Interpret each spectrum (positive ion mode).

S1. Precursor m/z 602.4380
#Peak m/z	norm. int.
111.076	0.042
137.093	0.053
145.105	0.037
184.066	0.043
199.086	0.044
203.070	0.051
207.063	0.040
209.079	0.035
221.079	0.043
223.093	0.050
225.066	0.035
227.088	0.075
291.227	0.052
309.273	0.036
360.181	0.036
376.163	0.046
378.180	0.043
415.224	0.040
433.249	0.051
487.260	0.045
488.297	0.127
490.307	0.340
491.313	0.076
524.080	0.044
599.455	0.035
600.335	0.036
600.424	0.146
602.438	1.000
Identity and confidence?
Ion formula probably C34H61NNaO6+. A better scan would help confirm this. (p = 0.74). Retention 10.3 min.
Peak assignments: m/z 602.438 C34H61NNaO6+ precursor; m/z 490.307 C26H45NNaO6+ (C8H16 lost); m/z 488.297 C26H43NNaO6+ (C8H18 lost); m/z 309.273 C18H38NaO2+; m/z 291.227 C17H32NaO2+; m/z 223.093 C10H16NaO4+; m/z 221.079 C12H13O4+; m/z 209.079 C11H13O4+; m/z 207.063 C11H11O4+; m/z 137.093 C7H14NaO+

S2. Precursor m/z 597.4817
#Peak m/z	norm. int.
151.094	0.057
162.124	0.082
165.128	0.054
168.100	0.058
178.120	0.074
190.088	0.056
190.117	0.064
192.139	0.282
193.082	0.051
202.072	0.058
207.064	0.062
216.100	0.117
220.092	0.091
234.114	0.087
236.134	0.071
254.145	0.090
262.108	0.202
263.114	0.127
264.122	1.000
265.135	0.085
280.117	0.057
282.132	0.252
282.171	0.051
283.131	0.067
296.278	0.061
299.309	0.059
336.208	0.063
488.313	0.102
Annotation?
Ion formula probably C34H65N2O6+. This ion alone may not settle the call. (p = 0.56). Retention 10.3 min.
Peak assignments: m/z 283.131 C18H19O3+; m/z 282.132 C14H20NO5+; m/z 280.117 C14H18NO5+; m/z 265.135 C10H21N2O6+; m/z 264.122 C14H18NO4+; m/z 263.114 C14H17NO4+•; m/z 216.100 C13H14NO2+; m/z 207.064 C11H11O4+; m/z 178.120 C11H16NO+; m/z 168.100 C9H14NO2+

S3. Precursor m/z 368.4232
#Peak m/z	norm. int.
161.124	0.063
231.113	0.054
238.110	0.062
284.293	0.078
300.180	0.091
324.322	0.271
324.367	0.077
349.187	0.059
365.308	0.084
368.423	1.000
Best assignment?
Ion formula probably C25H54N+. Retention 10.4 min.

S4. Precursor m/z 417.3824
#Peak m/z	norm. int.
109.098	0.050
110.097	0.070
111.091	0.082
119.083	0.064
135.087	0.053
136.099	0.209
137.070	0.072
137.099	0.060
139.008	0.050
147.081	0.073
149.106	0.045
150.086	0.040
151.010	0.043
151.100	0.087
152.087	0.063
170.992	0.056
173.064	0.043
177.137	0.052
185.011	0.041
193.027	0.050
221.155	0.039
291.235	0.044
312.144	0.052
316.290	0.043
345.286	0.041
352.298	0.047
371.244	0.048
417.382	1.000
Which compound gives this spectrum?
Ion formula probably C27H49N2O+. Retention 10.4 min.

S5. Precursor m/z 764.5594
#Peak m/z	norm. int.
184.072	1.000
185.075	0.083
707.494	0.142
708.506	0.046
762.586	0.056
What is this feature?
Ion formula probably C42H80NNaO7P+. (p = 0.64). Retention 10.4 min.
Peak assignments: m/z 707.494 C39H73NaO7P+ (C3H7N lost)

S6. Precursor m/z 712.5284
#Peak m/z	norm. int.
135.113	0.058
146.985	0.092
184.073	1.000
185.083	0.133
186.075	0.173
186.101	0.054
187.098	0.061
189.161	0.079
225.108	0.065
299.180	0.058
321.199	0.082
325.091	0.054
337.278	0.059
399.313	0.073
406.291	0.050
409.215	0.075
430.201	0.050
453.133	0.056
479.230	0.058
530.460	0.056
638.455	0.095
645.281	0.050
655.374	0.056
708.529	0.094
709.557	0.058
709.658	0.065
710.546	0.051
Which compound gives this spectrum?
Tentatively the lipid PC O-32:4 (C40H74NO7P, [M+H]+). A better scan would help confirm this. (p = 0.69). Retention 10.5 min.
Peak assignments: m/z 406.291 C24H40NO4+; m/z 189.161 C14H21+; m/z 185.083 C12H11NO+•

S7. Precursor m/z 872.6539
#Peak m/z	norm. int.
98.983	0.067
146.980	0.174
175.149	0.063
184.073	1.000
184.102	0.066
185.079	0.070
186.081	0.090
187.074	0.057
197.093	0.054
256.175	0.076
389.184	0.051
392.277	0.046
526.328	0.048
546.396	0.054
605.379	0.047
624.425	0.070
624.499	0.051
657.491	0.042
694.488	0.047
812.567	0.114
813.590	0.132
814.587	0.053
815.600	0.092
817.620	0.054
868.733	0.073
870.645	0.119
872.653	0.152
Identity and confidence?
Ion formula probably C52H91NO7P+. A better scan would help confirm this. (p = 0.72). Retention 10.5 min.
Peak assignments: m/z 872.653 C52H91NO7P+ precursor; m/z 812.567 C49H81O7P+•; m/z 526.328 C28H49NO6P+; m/z 392.277 C23H38NO4+; m/z 187.074 C12H11O2+; m/z 184.073 C12H10NO+; m/z 98.983 H4O4P+

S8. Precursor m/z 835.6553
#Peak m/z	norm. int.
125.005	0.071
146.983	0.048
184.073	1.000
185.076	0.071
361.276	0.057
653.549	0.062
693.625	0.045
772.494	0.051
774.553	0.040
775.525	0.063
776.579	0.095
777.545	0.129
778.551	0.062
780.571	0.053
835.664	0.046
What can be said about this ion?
Tentatively the lipid PS O-39:1 (C45H88NO9P, [M+NH4]+). A better scan would help confirm this. (p = 0.61). Retention 10.5 min.
Peak assignments: m/z 776.579 C42H83NO9P+ (C3H9N lost); m/z 184.073 C12H10NO+; m/z 146.983 C4H4O4P+

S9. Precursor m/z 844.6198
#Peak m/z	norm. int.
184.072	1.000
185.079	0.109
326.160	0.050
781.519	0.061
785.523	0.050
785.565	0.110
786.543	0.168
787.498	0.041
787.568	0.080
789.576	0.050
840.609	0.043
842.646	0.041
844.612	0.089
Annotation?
Ion formula probably C50H87NO7P+. (p = 0.58). Retention 10.8 min.
Peak assignments: m/z 844.612 C50H87NO7P+ precursor; m/z 789.576 C47H82O7P+ (C3H5N lost); m/z 785.565 C47H80NO6P+•; m/z 185.079 C9H13O4+; m/z 184.072 C5H15NO4P+

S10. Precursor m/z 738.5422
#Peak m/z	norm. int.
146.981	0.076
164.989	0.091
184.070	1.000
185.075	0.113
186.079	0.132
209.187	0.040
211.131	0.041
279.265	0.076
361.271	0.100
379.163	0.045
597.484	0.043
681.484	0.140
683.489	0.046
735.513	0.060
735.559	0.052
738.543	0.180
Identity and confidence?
Probably PC O-34:5, C42H76NO7P, as [M+H]+. (p = 0.75). Retention 10.9 min.
Peak assignments: m/z 738.543 C42H77NO7P+ precursor; m/z 379.163 C20H28O5P+; m/z 361.271 C23H37O3+; m/z 279.265 C19H35O+; m/z 211.131 C12H19O3+; m/z 209.187 C14H25O+; m/z 184.070 C5H15NO4P+

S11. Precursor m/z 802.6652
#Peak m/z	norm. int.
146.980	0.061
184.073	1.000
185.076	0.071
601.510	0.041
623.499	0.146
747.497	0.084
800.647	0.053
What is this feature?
Tentatively the lipid PC O-38:1 (C46H92NO7P, [M+H]+). A better scan would help confirm this. (p = 0.69). Retention 10.9 min.
Peak assignments: m/z 623.499 C34H72O7P+ (C12H21N lost)

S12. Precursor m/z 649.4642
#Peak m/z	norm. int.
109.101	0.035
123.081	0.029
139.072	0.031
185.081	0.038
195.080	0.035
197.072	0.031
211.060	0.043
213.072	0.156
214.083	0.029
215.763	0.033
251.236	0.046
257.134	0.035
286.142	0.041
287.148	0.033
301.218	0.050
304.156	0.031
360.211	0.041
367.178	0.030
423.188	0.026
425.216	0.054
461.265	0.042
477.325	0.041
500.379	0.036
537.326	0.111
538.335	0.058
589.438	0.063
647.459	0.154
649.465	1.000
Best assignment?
Ion formula probably C38H65O8+. A better scan would help confirm this. Retention 11.2 min.

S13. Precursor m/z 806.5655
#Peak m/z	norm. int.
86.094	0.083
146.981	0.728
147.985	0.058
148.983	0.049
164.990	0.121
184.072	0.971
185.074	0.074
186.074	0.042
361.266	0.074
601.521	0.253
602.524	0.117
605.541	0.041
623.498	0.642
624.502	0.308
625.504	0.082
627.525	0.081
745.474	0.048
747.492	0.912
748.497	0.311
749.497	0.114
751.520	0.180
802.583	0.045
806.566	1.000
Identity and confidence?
Likely formula C46H80NO8P ([M+H]+, ion C46H81NO8P+). Class: Glycerophospholipids. (p = 0.89). Retention 11.2 min.
Peak assignments: m/z 806.566 C46H81NO8P+ precursor; m/z 751.520 C43H76O8P+ (C3H5N lost); m/z 747.492 C43H72O8P+ (C3H9N lost); m/z 184.072 C5H15NO4P+

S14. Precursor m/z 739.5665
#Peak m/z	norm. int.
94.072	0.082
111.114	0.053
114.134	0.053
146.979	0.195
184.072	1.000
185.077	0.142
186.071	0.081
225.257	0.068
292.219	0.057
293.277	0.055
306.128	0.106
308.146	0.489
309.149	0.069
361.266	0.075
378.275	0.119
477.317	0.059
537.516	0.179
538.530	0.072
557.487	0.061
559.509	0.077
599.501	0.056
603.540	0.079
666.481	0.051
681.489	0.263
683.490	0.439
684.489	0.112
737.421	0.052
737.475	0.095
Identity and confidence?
Ion formula probably C42H80N2O6P+. A better scan would help confirm this. (p = 0.71). Retention 11.2 min.
Peak assignments: m/z 681.489 C38H70N2O6P+ (C4H10 lost); m/z 666.481 C38H69NO6P+ (C4H11N lost); m/z 538.530 C38H68N+; m/z 537.516 C35H69O3+; m/z 225.257 C16H33+; m/z 184.072 C5H15NO4P+

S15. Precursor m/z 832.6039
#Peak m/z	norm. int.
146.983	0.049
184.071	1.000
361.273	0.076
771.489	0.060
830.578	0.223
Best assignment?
Tentatively the lipid PS 39:1 (C45H86NO10P, [M+H]+). (p = 0.58). Retention 11.3 min.
Peak assignments: m/z 184.071 C5H15NO4P+; m/z 146.983 C4H4O4P+

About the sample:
Source: Homo sapiens
Acquired on: maXis
Study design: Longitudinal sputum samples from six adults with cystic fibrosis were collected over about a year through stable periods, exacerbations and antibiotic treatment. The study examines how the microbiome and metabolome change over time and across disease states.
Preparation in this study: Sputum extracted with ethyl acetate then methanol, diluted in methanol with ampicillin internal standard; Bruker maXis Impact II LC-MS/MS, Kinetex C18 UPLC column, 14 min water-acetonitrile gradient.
Sample metadata: extract: ethyl acetate and methanol; clinical group: cystic fibrosis; method: Bruker maXis Impact II, C18 reversed-phase LC-MS/MS; material: sputum
Project: Longitudinal CF Sputum Samples
Tags: Cystic Fibrosis
MassIVE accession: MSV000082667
